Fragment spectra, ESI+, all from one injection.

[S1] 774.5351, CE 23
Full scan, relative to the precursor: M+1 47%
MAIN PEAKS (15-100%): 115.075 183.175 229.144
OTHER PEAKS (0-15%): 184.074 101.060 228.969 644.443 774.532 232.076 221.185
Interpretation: Not annotated. Observed at 324 s.

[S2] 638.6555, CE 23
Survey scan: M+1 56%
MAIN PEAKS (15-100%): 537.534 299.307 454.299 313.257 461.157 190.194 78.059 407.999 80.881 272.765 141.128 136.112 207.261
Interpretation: Formula candidates: C40H84N3O2+ (31% of fragment height). Observed at 400 s.

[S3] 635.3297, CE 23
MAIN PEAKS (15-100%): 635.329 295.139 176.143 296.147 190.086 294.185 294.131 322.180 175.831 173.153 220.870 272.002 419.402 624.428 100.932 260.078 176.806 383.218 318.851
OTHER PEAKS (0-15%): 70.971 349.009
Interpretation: Formula candidates: C34H48N2NaO8+ (63% of fragment height). The spectrum may be mixed. Observed at 328 s.

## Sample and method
Organism: Homo sapiens
MS platform: Thermo Orbitrap Exploris 240
This injection: treatment: HCMV infection (TB40/E-GFP); time: 24 hours post infection; material: cultured fibroblast cells; strain: HFF-hTERT fibroblasts; chromatography: Reversed phase; Phenomenex Kinetex C18 (100 x 2.1mm,2.6um)
Study: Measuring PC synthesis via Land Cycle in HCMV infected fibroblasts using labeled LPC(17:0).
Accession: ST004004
